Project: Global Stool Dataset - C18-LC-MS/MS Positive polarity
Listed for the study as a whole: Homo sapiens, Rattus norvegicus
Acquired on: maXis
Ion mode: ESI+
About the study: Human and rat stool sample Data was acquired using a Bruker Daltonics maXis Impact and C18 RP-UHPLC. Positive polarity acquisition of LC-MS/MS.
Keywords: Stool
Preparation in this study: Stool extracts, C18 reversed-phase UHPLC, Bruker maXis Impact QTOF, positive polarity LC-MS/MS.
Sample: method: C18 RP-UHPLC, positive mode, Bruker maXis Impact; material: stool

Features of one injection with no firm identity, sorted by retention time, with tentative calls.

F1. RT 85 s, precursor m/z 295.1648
{91.0546|10% = C7H7+,104.0629|5%,107.0523|6%,110.0723|5%,119.0487|25% = C8H7O+,120.0528|4%,120.0809|41%,121.0812|5%,129.1017|7% = C6H13N2O+,130.0517|4% = C5H8NO3+,130.0909|5%,136.0750|100% = C8H10NO+,137.0783|13%,147.1122|6% = C6H15N2O2+,164.0343|7% = C8H6NO3+,165.0567|17% = C9H9O3+,166.0855|14% = C9H12NO2+,167.0843|5% = C13H11+,174.0545|5%,182.0798|11% = C9H12NO3+,186.0884|5%,187.1414|5%,201.1265|4% = C14H17O+ (CH6N2O3 lost),223.1074|4% = C11H15N2O3+ (C4H8O lost),231.0472|4%,244.1657|4%,252.0862|4%}
Best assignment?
Ion C15H23N2O4+, likely [M+H]+ of C15H22N2O4; structure open. Class: Carboxylic acids and derivatives. (p = 0.81)

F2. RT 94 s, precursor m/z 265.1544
{103.0546|21% = C8H7+,120.0810|100%,121.0837|11%}
Identity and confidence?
Likely Phenylalanylvaline, CC(C)C(NC(=O)C(N)Cc1ccccc1)C(=O)O or a close isomer (C14H20N2O3, [M+H]+). Class: Carboxylic acids and derivatives. (p = 0.76).
Chance of each structure for C14H20N2O3 [M+H]+: 76% Phenylalanylvaline, CC(C)C(NC(=O)C(N)Cc1ccccc1)C(=O)O | 24% something else

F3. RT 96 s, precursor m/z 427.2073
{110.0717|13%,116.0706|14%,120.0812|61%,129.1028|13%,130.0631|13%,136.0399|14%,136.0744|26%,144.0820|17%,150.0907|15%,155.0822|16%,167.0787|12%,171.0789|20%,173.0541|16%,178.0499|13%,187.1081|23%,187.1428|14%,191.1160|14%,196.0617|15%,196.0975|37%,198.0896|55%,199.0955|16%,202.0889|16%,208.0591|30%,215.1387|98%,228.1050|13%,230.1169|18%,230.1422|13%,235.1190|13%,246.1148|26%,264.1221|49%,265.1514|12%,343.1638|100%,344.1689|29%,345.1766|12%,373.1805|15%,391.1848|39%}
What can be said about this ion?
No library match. No confident formula. Losses from the precursor: 2 H2O to 391.1848, C6H10O5 to 265.1514. Fragments with one fitting formula: 116.0706 C5H10NO2+.

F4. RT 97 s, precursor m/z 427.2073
{105.0679|13% = C3H9N2O2+,120.0805|95%,121.0837|14%,129.1029|12% = C6H13N2O+,132.0800|14% = C9H10N+,136.0765|19% = C8H10NO+,143.0864|18% = C11H11+,150.0902|11% = C9H12NO+,159.0745|12%,162.0887|14%,171.0791|12% = C12H11O+,178.0504|13% = C9H8NO3+,185.0930|11% = C8H13N2O3+,186.1262|11%,187.1087|18% = C8H15N2O3+,196.0602|29% = C9H10NO4+,196.0945|18%,197.0589|14% = C13H9O2+,198.0913|58% = C13H12NO+,202.0862|21% = C12H12NO2+,208.0620|22% = C10H10NO4+,215.1373|71% = C10H19N2O3+,216.1420|15%,225.1217|11%,228.1027|15% = C14H14NO2+,230.1177|12% = C14H16NO2+,246.1111|26%,255.1427|13% = C10H23O7+,264.1240|33% = C14H18NO4+,297.1584|26%,343.1646|100% = C19H23N2O4+ (CH8O4 lost),344.1661|20%,345.1794|12%,373.1743|21%,391.1857|29% = C20H27N2O6+ (2 H2O lost),392.1900|13%}
What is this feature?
Best ion formula, uncertain: C20H31N2O8+. This scan alone may not settle the call. (p = 0.64)

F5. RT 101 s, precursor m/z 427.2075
{120.0802|84%,121.0814|19%,129.1005|17%,136.0395|19% = C7H6NO2+,136.0746|32% = C8H10NO+,141.0695|17% = C11H9+,143.0873|17% = C11H11+,148.0590|17%,158.0949|20%,162.0904|32% = C10H12NO+,171.0792|28% = C12H11O+,175.1186|17%,178.0456|17%,182.0773|18%,187.1091|26% = C8H15N2O3+,196.0587|32%,196.0958|19% = C10H14NO3+,197.0603|20% = C13H9O2+,198.0910|86% = C13H12NO+,199.0952|24%,202.0870|23% = C12H12NO2+,208.0611|60% = C10H10NO4+,215.1380|48% = C10H19N2O3+,228.1012|18% = C14H14NO2+,229.1546|18% = C11H21N2O3+,246.1110|43%,248.1321|17%,264.1235|70% = C14H18NO4+,297.1564|24% = C12H25O8+,298.1667|19% = C15H24NO5+,343.1631|100%,344.1698|37% = C16H26NO7+ (C4H5NO lost),345.1740|17%,373.1736|33%,391.1860|57% = C20H27N2O6+ (2 H2O lost),392.1884|19%}
Which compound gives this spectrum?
Ion C20H31N2O8+, likely [M+H]+ of C20H30N2O8; structure open. This scan alone may not settle the call. (p = 0.76).
Chance of each structure for C20H30N2O8 [M+H]+: 10% CC(C)C(NC(=O)C(Cc1ccccc1)NCC(=O)C(O)C(O)C(O)CO)C(=O)O (in silico) | 90% something else

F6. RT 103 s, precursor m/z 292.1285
{100.0737|11%,103.0529|10% = C8H7+,105.0712|11% = C8H9+,107.0477|8%,110.0707|25% = C5H8N3+,111.0765|9%,115.0513|8% = C4H7N2O2+,116.0484|13% = C8H6N+,118.0659|13% = C8H8N+,119.0471|9% = C3H7N2O3+,120.0795|33%,129.1036|10% = C6H13N2O+,130.0683|9%,132.0491|10%,136.0431|10%,136.0759|35% = C8H10NO+,144.0794|20%,146.0597|77% = C9H8NO+,147.1106|10%,156.0754|15%,158.0583|14%,159.0911|21% = C10H11N2+,170.0586|13%,171.0886|9%,177.9980|11%,181.9849|11%,183.0871|8%,188.0704|100% = C11H10NO2+,189.0737|20%,196.0097|22%,199.0517|10% = C11H7N2O2+ (C3H11NO2 lost),205.9902|49%,223.9996|23%,256.0617|9%,273.0926|8%,277.0743|9%}
Which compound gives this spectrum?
Ion C14H18N3O4+, likely [M+H]+ of C14H17N3O4; structure open. This scan alone may not settle the call. (p = 0.70).
Chance of each structure for C14H17N3O4 [M+H]+: 16% NC(CO)C(=O)NC(Cc1c[nH]c2ccccc12)C(=O)O | 84% something else

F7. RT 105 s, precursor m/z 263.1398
{91.0534|11% = C7H7+,98.1012|8%,99.0426|8% = C5H7O2+,103.0541|20% = C8H7+,104.0541|13%,116.0699|11% = C5H10NO2+,118.0650|30% = C8H8N+,120.0429|9%,120.0803|100%,121.0834|14%,123.0454|17% = C7H7O2+,128.0628|12%,130.0635|15%,132.1026|8% = C6H14NO2+,136.0389|11% = C7H6NO2+,142.0630|15%,143.0575|12%,143.0735|12%,144.0766|18%,146.0607|28% = C9H8NO+,147.0631|12%,159.0910|19% = C10H11N2+,170.0607|18% = C11H8NO+ (C3H11NO2 lost),178.0478|17%,187.0876|8% = C11H11N2O+ (C3H8O2 lost),188.0691|38%,188.0986|10%,198.1131|14% = C10H16NO3+ (C4H3N lost),203.0017|8%,211.0494|8%,215.1329|9%,227.0475|8%,227.0829|10%,244.0582|10%,245.0536|10%,256.9339|8%}
Which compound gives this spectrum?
Ion C14H19N2O3+, likely [M+H]+ of C14H18N2O3; structure open. (p = 0.80)

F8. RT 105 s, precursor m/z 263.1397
{91.0526|17%,103.0544|30% = C8H7+,104.0484|13% = C7H6N+,107.0660|9%,109.0289|9% = C6H5O2+,109.0641|9% = C7H9O+,110.0726|12%,116.0699|18% = C5H10NO2+,117.0701|13% = C9H9+,118.0647|27% = C8H8N+,120.0805|100%,121.0649|10% = C8H9O+,121.0832|16%,123.0428|24% = C7H7O2+,129.1116|13%,130.0652|14% = C9H8N+,130.0884|12% = C6H12NO2+,132.0810|10% = C9H10N+,144.0798|23% = C10H10N+,146.0604|53% = C9H8NO+,152.0671|12%,158.0794|11%,159.0888|15%,166.9979|14%,169.1313|14%,170.0608|29% = C11H8NO+ (C3H11NO2 lost),172.0441|10%,187.8522|9%,188.0716|53% = C11H10NO2+ (C3H9NO lost),203.0023|11%,205.0687|10%,205.0886|14% = C12H13O3+ (C2H6N2 lost),227.0423|11%,239.0247|12%,244.0550|17%,247.1049|12%}
What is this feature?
Ion C14H19N2O3+, likely [M+H]+ of C14H18N2O3; structure open. (p = 0.80)

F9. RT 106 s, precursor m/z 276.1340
{114.0664|25% = C4H8N3O+,118.0641|11% = C8H8N+,119.0686|6%,120.0813|8%,122.0614|6% = C7H8NO+,130.0656|14% = C9H8N+,132.0795|15% = C9H10N+,136.0371|6%,142.0642|11% = C10H8N+,143.0691|11%,144.0797|11% = C10H10N+,146.0596|75% = C9H8NO+,147.0661|14%,150.1286|6% = C10H16N+,158.0901|9%,159.0904|18%,160.0954|8%,169.0773|7% = C11H9N2+,170.0585|10% = C6H8N3O3+,178.0524|9%,178.1301|8%,184.0743|13%,184.0952|6%,185.0241|10%,185.0770|8%,188.0701|100% = C11H10NO2+ (C3H8N2O lost),189.0716|15%,196.0571|7%,201.0692|6%,205.1035|7%,230.1521|9%,234.1284|16%,240.0146|7%,249.1486|6%,259.1116|9%,262.1496|7%}
Best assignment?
Tentatively Alanyl-tryptophan, CC(N)C(=O)NC(Cc1c[nH]c2ccccc12)C(=O)O or a related isomer (C14H17N3O3, [M+H]+). Class: Carboxylic acids and derivatives. (p = 0.65).
Chance of each structure for C14H17N3O3 [M+H]+: 65% Alanyl-tryptophan, CC(N)C(=O)NC(Cc1c[nH]c2ccccc12)C(=O)O | 35% something else

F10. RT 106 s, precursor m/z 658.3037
{130.0465|13%,147.0754|10%,164.0313|7%,166.0870|6% = C9H12NO2+,169.0589|6%,186.0930|9%,204.0948|8%,213.0876|21%,214.0875|8% = C13H12NO2+,215.1366|21%,218.1218|6%,232.1042|8% = C7H14N5O4+,243.1343|21%,249.1608|8% = C14H21N2O2+,270.1077|12%,290.1283|6%,301.1118|11%,319.1245|9%,329.1029|9%,331.0806|7%,348.1251|7%,353.0527|7%,353.1050|8%,353.1412|8%,355.1511|6%,366.1354|8%,374.0201|6% = C10H8N5O11+,394.1623|6%,398.1634|9%,416.1747|100%,417.1833|21%,418.1783|7%,442.2087|7%,484.2430|6%,656.2698|6%,658.3128|8% = C27H44N7O12+ precursor}
Identity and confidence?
Ion C27H44N7O12+, likely [M+H]+ of C27H43N7O12; structure open. This scan alone may not settle the call. (p = 0.89).
Chance of each structure for C27H43N7O12 [M+H]+: 10% CC(C)CC(NC(=O)C(N)CCC(=O)O)C(=O)N1CCCC1C(=O)NC(CC(=O)O)C(=O)NCC(=O)NC(CCC(N)=O)C(=O)O | 5% CCC(C)C(NC(=O)C(N)CCC(=O)O)C(=O)N1CCCC1C(=O)NC(CC(=O)O)C(=O)NCC(=O)NC(CCC(N)=O)C(=O)O (in silico) | 85% something else

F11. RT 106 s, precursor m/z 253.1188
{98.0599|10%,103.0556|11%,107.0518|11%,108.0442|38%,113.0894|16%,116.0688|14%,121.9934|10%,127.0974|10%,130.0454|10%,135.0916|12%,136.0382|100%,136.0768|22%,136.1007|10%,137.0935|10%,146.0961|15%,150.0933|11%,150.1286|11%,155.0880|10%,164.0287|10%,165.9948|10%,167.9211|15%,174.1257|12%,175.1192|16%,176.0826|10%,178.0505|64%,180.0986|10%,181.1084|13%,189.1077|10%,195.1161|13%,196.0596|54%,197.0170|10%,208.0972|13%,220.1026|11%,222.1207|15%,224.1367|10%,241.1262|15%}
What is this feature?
Best ion formula, uncertain: C15H18NaO2+. This ion alone may not settle the call. Much of the strong signal is not assigned to this ion.

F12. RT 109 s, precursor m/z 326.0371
{109.0766|11% = C6H9N2+,110.0706|20% = C5H8N3+,120.0807|11%,129.1035|15%,130.9786|10%,136.0749|17%,144.1021|10%,148.0403|17% = C8H6NO2+,152.0489|12%,164.0308|13%,166.0488|9%,178.0496|15% = C9H8NO3+,195.0779|13% = C9H11N2O3+,202.1208|10%,208.0271|11%,214.0195|9%,224.0287|10%,232.0266|10%,233.0353|70%,236.9858|9%,246.0436|31% = C10H8N5OS+ (CH4O2S lost),249.0679|21%,260.0222|14% = C10H6N5O2S+ (CH6OS lost),261.0331|28%,265.0080|10%,265.0596|41%,265.1162|10%,267.0270|14%,279.0273|21%,279.9947|41% = C9H6N5O2S2+ (C2H6O lost),280.0652|13%,293.0547|100%,308.0224|30%,309.1070|11%,311.0669|58%,326.0369|11% = C11H12N5O3S2+ precursor}
Which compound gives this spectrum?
Best ion formula, uncertain: C11H12N5O3S2+. This scan alone may not settle the call. (p = 0.65)

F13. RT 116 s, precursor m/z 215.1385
{53.9098|6%,92.9993|6%,97.9896|9%,101.0386|7% = C8H5+,105.1250|7%,108.0435|32% = C6H6NO+,110.0961|6% = C7H12N+,115.0541|10% = C9H7+,122.0833|6% = C4H12NO3+ (C6H7N lost),122.9369|7%,123.0435|7% = C7H7O2+ (C3H12N2O lost),128.0522|8%,130.0628|12%,130.9773|6%,132.9996|6%,136.0383|37%,138.9866|6%,142.0603|6%,143.0720|28% = C7H11O3+ (C3H8N2 lost),144.0804|100% = C10H10N+ (H9NO3 lost),146.0624|6%,146.1224|8%,148.0083|6%,148.9930|8%,155.0601|15%,161.1090|6% = C10H13N2+ (3 H2O lost),166.0126|6%,167.0033|6%,167.0694|6%,173.1120|6%,175.0290|6%,178.0491|44%,190.0180|18%,191.0185|6%,194.9410|7%,208.0272|19%}
Identity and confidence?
Best ion formula, uncertain: C10H19N2O3+. This scan alone may not settle the call. (p = 0.76)

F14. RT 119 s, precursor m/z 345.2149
{98.0244|25% = C4H4NO2+,110.0231|24% = C5H4NO2+,116.0715|19% = C5H10NO2+,120.0450|17% = C7H6NO+,120.0771|16%,127.0825|17%,129.0670|27% = C5H9N2O2+,129.1010|17% = C6H13N2O+,136.0382|22%,141.1009|73%,148.0385|100%,152.0695|61%,153.0424|32%,155.1177|43% = C8H15N2O+,156.1045|20%,160.0964|18% = C7H14NO3+,166.0501|42% = C8H8NO3+,168.1428|25%,169.0975|51% = C8H13N2O2+,171.1145|32% = C8H15N2O2+,178.0517|25% = C9H8NO3+,183.1143|20% = C9H15N2O2+,186.1243|84% = C8H16N3O2+,187.0858|21% = C11H11N2O+,187.1335|16% = C10H19O3+,194.0466|19%,196.0597|54%,200.1390|32% = C9H18N3O2+,208.0544|20%,236.9995|16%,241.1565|18% = C12H21N2O3+,243.1462|17% = C10H19N4O3+,257.0867|20%,265.1544|35%,325.1138|17%,329.0801|16%}
Annotation?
Ion C15H29N4O5+, likely [M+H]+ of C15H28N4O5; structure open. This scan alone may not settle the call. (p = 0.86)

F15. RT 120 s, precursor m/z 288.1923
{108.0408|6%,110.0695|19%,112.0828|6%,116.0733|6%,120.0776|7%,124.1144|5%,129.1024|42% = C6H13N2O+,132.0434|12% = C8H6NO+,133.0614|8% = C4H9N2O3+,135.1192|5%,139.0836|6%,141.1036|6% = C7H13N2O+,143.1176|100% = C7H15N2O+,144.1193|7%,147.9910|6%,149.9824|8%,150.0725|6%,150.9845|5%,153.0505|6%,159.9983|6%,173.0754|6%,177.9948|16%,179.0091|8%,190.0488|7%,195.9720|6%,200.0107|6%,203.9932|5%,205.9901|26%,222.0076|12%,223.9989|13%,225.0698|8%,226.0387|6%,251.1478|5%,254.0413|6%,268.0970|6%,269.1107|6%}
Annotation?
Best ion formula, uncertain: C13H26N3O4+. (p = 0.54)
